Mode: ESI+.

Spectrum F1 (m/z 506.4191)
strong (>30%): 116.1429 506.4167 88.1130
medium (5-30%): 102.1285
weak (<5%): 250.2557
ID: Candidate ion formulas, none certain: C31H56NO4+ (85% of fragment height). Assuming C31H56NO4+: peaks explained: 116.1429 C7H18N+, 102.1285 C6H16N+, 88.1130 C5H14N+. Retention 588 s.

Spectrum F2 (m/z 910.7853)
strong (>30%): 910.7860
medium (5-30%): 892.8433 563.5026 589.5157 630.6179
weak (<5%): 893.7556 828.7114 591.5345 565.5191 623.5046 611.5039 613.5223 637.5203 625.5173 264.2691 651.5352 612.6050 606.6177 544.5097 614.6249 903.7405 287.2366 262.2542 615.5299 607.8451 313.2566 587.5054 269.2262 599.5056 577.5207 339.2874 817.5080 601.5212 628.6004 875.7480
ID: Ion formula C58H104NO6+; adduct and structure open. Confidence 0.99. Retention 618 s.
Annotated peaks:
- 910.7860: C58H104NO6+ (precursor)
- 893.7556: C58H101O6+
- 875.7480: C58H99O5+
- 828.7114: C52H94NO6+
- 651.5352: C43H71O4+
- 637.5203: C42H69O4+
- 630.6179: C42H80NO2+
- 625.5173: C41H69O4+
- 623.5046: C41H67O4+
- 614.6249: C42H80NO+
- 613.5223: C40H69O4+
- 611.5039: C40H67O4+
- 606.6177: C40H80NO2+
- 601.5212: C39H69O4+
- 599.5056: C39H67O4+
- 591.5345: C38H71O4+
- 587.5054: C38H67O4+
- 577.5207: C37H69O4+
- 565.5191: C36H69O4+
- 563.5026: C36H67O4+
- 544.5097: C36H66NO2+
- 287.2366: C20H31O+
- 269.2262: C20H29+
- 264.2691: C18H34N+
- 262.2542: C18H32N+

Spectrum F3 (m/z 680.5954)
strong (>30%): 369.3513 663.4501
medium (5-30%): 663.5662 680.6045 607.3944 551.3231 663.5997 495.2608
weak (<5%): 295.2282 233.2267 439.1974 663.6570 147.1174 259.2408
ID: Tentatively CCCc1oc(CCCCCCCCC(=O)OC2CCC3(C)C(=CCC4C3CCC3(C)C(C(C)CCCC(C)C)CCC43)C2)c(C)c1C or a related isomer (C45H74O3, [M+NH4]+). Confidence 0.52. Retention 601 s.
Annotated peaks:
- 680.6045: C45H78NO3+ (precursor)
- 369.3513: C27H45+
- 295.2282: C18H31O3+

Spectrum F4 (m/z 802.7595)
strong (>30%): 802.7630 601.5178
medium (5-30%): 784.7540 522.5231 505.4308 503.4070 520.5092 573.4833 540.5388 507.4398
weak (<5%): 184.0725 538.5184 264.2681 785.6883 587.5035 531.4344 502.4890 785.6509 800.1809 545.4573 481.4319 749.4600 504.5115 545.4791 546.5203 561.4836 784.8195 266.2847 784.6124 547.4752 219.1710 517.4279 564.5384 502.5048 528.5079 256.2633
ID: Tentative composition C52H100NO4+. A better scan would help confirm this. Retention 574 s.

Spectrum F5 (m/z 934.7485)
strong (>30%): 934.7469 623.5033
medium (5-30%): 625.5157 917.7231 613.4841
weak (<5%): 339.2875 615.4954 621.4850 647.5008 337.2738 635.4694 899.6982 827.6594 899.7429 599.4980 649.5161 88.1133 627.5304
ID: Ion C59H100NO7+, likely [M+NH4]+ of C59H96O7; structure open. Confidence 0.89. Retention 572 s.
Annotated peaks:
- 934.7469: C59H100NO7+ (precursor)
- 917.7231: C59H97O7+
- 647.5008: C43H67O4+
- 625.5157: C41H69O4+
- 623.5033: C41H67O4+
- 621.4850: C41H65O4+
- 615.4954: C39H67O5+
- 613.4841: C39H65O5+
- 339.2875: C21H39O3+
- 337.2738: C21H37O3+

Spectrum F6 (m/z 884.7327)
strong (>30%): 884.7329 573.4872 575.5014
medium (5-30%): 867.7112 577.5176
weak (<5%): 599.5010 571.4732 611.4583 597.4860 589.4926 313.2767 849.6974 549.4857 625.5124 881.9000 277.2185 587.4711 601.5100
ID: Tentative composition C55H98NO7+. Retention 574 s.
Annotated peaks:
- 884.7329: C55H98NO7+ (precursor)
- 867.7112: C55H95O7+
- 599.5010: C39H67O4+
- 597.4860: C39H65O4+
- 577.5176: C37H69O4+
- 575.5014: C37H67O4+
- 573.4872: C37H65O4+
- 571.4732: C37H63O4+

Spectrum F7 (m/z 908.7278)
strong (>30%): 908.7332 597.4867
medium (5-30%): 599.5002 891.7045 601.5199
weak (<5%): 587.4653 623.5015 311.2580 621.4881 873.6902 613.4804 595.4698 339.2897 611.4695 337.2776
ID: Ion C57H98NO7+, likely [M+NH4]+ of C57H94O7; structure open. Likely class: Glycerolipids. Confidence 0.98. Retention 564 s.
Annotated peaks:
- 908.7332: C57H98NO7+ (precursor)
- 891.7045: C57H95O7+
- 623.5015: C41H67O4+
- 621.4881: C41H65O4+
- 601.5199: C39H69O4+
- 599.5002: C39H67O4+
- 597.4867: C39H65O4+
- 587.4653: C37H63O5+
- 311.2580: C19H35O3+

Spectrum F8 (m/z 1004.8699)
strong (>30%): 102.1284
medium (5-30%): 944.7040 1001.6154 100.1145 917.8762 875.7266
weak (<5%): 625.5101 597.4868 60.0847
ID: Tentative composition C65H114NO6+. A better scan would help confirm this. Confidence 0.83. Retention 603 s.
Annotated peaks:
- 917.8762: C63H113O3+
- 597.4868: C39H65O4+

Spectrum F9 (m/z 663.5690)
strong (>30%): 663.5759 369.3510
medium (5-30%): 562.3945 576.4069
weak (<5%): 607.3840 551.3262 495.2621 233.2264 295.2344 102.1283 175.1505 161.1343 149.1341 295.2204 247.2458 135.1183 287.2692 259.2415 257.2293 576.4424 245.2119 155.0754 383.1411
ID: Tentative composition C45H75O3+. This ion alone may not settle the call. Confidence 0.89. Retention 599 s.
Annotated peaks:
- 663.5759: C45H75O3+ (precursor)
- 369.3510: C27H45+
- 233.2264: C17H29+

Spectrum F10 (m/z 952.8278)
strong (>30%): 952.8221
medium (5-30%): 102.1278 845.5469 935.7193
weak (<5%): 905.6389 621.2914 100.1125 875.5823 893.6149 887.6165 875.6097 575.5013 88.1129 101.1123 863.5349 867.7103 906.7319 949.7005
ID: By mass alone: 102.1278 C6H16N+, 100.1125 C6H14N+, 88.1129 C5H14N+. Retention 590 s.

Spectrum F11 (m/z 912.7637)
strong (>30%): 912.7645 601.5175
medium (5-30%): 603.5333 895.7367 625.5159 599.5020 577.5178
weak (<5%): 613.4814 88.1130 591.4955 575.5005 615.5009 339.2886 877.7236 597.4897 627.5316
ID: Tentative composition C57H102NO7+. Retention 590 s.
Annotated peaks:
- 912.7645: C57H102NO7+ (precursor)
- 895.7367: C57H99O7+
- 877.7236: C57H97O6+
- 625.5159: C41H69O4+
- 615.5009: C39H67O5+
- 613.4814: C39H65O5+
- 603.5333: C39H71O4+
- 601.5175: C39H69O4+
- 599.5020: C39H67O4+
- 591.4955: C37H67O5+
- 577.5178: C37H69O4+
- 575.5005: C37H67O4+
- 339.2886: C21H39O3+

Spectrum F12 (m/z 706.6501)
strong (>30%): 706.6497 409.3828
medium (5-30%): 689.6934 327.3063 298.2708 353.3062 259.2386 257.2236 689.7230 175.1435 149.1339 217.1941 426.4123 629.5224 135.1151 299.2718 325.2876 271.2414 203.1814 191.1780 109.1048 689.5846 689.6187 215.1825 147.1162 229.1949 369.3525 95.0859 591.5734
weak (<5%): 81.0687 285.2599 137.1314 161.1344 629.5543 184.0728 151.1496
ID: Ion C48H84NO2+, likely [M+NH4]+ of C48H80O2; structure open. Confidence 0.78. Retention 593 s.
Chance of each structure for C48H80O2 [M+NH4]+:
- CCCCCC=CCC=CCCCCCCCCCC(=O)OC1CCC2(C)C(=CCC3C2CCC2(C)C(C(C)C=CC(C)C(C)C)CCC32)C1: 23%
- C=C(C)C1CCC2(C)CCC3(C)C(CCC4C5(C)CCC(OC(=O)CCCCCCCC=CCC=CCCCCC)C(C)(C)C5CCC43C)C12: 5%
- CCCCCC=CCC=CCCCCCCCC(=O)OC1CCC2(C)C(CCC3(C)C2CC=C2C4C(C)C(C)CCC4(C)CCC23C)C1(C)C: 3%
- none of these: 69%
Annotated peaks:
- 706.6497: C48H84NO2+ (precursor)
- 426.4123: C30H52N+
- 409.3828: C30H49+
- 369.3525: C27H45+
- 353.3062: C25H39N+•
- 327.3063: C24H39+
- 325.2876: C24H37+
- 299.2718: C22H35+
- 285.2599: C21H33+
- 271.2414: C20H31+
- 229.1949: C17H25+
- 217.1941: C16H25+
- 147.1162: C11H15+
- 95.0859: C7H11+

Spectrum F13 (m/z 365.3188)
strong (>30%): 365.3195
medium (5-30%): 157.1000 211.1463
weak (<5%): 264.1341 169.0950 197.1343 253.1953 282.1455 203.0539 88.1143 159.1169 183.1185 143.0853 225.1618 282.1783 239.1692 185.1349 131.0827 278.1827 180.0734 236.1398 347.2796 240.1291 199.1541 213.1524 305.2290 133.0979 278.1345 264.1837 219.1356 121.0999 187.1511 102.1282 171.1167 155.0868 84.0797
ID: By mass alone: 171.1167 C13H15+, 159.1169 C12H15+, 155.0868 C12H11+, 143.0853 C11H11+, 102.1282 C6H16N+. Retention 573 s.

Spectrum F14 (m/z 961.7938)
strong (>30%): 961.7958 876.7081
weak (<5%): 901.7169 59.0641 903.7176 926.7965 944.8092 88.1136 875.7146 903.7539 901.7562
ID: Tentative composition C61H105N2O6+. This ion alone may not settle the call. Confidence 0.76. Retention 603 s.
Annotated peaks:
- 961.7958: C61H105N2O6+ (precursor)
- 903.7176: C57H95N2O6+
- 901.7169: C58H95NO6+•
- 876.7081: C56H94NO6+

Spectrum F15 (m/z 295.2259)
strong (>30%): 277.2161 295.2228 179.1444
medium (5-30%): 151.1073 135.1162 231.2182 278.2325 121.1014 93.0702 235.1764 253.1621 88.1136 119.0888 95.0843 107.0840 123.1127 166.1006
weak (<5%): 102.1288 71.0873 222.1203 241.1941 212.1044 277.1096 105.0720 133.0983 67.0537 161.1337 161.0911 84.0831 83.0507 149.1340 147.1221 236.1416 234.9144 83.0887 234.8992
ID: Precursor loses H2O to 277.2161. Candidate ion formulas, none certain: C18H31O3+ (43% of fragment height). Top candidate: [M+H]+ of C18H30O3. Assuming C18H31O3+: peaks explained: 277.2161 C18H29O2+, 241.1941 C18H25+, 179.1444 C12H19O+, 135.1162 C10H15+, 121.1014 C9H13+, 93.0702 C7H9+. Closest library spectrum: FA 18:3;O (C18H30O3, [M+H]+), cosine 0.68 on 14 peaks; too weak to name it. Retention 565 s.

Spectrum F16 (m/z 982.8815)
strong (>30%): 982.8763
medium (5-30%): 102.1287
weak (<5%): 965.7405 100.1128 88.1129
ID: Tentative composition C63H116NO6+. A better scan would help confirm this. Confidence 0.79. Retention 615 s.

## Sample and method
Source: Homo sapiens
Sample metadata: material: plasma; treatment: peak exercise; method: reversed-phase LC-MS, positive mode, QTOF; clinical group: scleroderma with PAH
Dataset: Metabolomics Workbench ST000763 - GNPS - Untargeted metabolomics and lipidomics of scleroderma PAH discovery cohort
